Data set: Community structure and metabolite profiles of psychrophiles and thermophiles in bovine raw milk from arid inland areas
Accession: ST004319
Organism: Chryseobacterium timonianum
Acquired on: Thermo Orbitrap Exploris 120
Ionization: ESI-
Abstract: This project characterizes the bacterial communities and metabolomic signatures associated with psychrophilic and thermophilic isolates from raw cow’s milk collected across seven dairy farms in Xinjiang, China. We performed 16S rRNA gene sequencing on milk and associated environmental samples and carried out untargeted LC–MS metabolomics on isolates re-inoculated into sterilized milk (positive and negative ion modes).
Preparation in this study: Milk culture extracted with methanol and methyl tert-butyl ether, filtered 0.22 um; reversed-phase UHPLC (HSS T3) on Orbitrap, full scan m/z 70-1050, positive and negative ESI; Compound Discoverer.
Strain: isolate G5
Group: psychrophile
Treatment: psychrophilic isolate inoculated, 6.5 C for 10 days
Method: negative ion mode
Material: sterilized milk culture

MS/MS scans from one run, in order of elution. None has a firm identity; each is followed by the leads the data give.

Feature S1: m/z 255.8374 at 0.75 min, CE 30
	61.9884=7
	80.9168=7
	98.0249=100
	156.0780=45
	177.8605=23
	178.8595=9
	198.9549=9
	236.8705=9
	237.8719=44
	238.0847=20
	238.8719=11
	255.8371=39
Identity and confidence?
No formula scored well. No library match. The spectrum may be mixed.

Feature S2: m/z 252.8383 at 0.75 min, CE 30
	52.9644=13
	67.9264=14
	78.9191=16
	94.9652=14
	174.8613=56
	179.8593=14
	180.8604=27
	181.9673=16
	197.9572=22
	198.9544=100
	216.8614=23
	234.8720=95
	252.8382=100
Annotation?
Likely inorganic or metal-containing ion. The spectrum may be mixed.

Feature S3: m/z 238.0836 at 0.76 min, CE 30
	90.0643=6
	98.0250=100 <C4H4NO2- (loss of C6H8N2O2)>
	169.8965=7
What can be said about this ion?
Likely formula C10H13N3O4 ([M-H]-, ion C10H12N3O4-). The spectrum may be mixed.

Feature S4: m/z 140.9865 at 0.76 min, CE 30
	50.0456=3
	85.0414=3
	96.9605=19 <HO4S- (loss of C2H4O)>
	97.0121=3
	118.0312=3
	122.9752=3 <C2H3O4S- (loss of H2O)>
	140.9867=100 <C2H5O5S- precursor>
What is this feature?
Likely formula C2H6O5S ([M-H]-, ion C2H5O5S-).
Structure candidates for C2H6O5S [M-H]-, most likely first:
2-hydroxyethyl hydrogen sulfate, O=S(=O)(O)OCCO: 20%
1-hydroxyethyl hydrogen sulfate, CC(O)OS(=O)(=O)O: 5%
methoxymethyl hydrogen sulfate, COCOS(=O)(=O)O: 4%
not listed: 71%

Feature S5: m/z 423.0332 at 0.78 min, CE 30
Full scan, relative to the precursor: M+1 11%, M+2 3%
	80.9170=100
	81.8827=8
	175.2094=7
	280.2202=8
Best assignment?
Likely inorganic or metal-containing ion.

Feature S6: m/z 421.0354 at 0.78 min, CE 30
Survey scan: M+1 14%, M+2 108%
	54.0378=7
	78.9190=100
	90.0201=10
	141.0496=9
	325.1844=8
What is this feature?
Formula candidates: C17H18BrN4O2S- (score 0.16, explains 60%). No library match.

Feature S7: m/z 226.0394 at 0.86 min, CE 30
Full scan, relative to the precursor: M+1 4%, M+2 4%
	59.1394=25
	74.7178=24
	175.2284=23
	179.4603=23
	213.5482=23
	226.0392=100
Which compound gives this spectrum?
Composition C6H12NO6S-; not identified further. A better scan would help confirm this. Much of the strong signal is not assigned to this ion.

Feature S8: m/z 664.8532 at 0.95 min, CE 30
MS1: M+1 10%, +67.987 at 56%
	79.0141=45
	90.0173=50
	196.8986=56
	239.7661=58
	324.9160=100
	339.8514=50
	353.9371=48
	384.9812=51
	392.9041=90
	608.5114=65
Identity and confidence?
Likely inorganic or metal-containing ion.

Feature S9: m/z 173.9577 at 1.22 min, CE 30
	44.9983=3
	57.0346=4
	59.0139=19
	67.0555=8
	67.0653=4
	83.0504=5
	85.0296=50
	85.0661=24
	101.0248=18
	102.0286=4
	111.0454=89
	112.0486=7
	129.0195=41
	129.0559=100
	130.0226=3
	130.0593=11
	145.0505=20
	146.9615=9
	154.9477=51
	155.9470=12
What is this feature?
No formula scored well. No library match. The spectrum may be mixed.

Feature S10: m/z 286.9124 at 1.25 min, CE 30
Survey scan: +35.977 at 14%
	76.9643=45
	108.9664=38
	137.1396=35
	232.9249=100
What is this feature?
Likely inorganic or metal-containing ion.

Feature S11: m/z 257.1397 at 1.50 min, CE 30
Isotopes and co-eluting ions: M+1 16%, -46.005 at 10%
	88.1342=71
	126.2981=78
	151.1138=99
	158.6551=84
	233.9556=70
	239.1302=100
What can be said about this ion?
Composition C13H21O5-; not identified further. Much of the strong signal is not assigned to this ion.

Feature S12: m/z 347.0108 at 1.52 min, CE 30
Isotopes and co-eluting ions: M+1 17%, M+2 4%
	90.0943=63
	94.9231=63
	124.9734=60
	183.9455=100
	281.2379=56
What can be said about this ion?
Likely inorganic or metal-containing ion.

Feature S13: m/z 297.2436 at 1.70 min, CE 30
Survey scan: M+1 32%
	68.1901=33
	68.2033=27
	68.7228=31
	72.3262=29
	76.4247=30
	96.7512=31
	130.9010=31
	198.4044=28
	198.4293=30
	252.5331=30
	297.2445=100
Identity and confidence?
Ion formula probably C18H33O3-. A better scan would help confirm this. Much of the strong signal is not assigned to this ion.

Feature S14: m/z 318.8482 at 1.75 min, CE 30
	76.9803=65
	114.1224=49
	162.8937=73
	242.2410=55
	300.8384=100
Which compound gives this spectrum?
Likely inorganic or metal-containing ion.

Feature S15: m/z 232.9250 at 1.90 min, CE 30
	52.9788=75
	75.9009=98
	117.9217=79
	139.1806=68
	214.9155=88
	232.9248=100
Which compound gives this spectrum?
Likely inorganic or metal-containing ion.

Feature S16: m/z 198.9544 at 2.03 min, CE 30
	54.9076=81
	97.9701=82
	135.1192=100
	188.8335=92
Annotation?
Likely inorganic or metal-containing ion.
